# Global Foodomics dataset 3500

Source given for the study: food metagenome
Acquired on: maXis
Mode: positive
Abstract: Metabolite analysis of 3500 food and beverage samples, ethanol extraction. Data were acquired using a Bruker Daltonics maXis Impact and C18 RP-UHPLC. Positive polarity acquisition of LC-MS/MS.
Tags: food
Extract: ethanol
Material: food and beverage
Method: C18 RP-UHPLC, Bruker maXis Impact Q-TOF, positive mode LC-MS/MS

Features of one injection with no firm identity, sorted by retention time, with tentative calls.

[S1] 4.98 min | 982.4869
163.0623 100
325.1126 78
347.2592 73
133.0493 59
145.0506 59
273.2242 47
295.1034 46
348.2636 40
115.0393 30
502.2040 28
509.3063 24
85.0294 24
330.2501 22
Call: The ion is C45H76NO22+.
Fragment ions: 509.3063 C35H41O3+; 502.2040 C33H28NO4+; 347.2592 C22H35O3+; 325.1126 C12H21O10+; 295.1034 C11H19O9+; 145.0506 C6H9O4+; 133.0493 C5H9O4+; 115.0393 C5H7O3+; 85.0294 C4H5O2+

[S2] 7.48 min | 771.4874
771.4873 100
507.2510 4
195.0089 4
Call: Ion formula probably C39H72NaO13+. This ion alone may not settle the call.

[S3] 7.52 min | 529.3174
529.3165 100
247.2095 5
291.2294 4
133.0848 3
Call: Ion formula probably C26H48NaO9+. The selected precursor is its M+2 isotope peak.

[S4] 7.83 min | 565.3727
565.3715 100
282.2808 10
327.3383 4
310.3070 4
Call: Ion formula probably C30H54NaO8+. This ion alone may not settle the call.

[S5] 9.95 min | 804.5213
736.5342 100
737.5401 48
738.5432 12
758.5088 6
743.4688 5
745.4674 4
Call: Ion formula probably C43H76NNaO9P+. This ion alone may not settle the call.
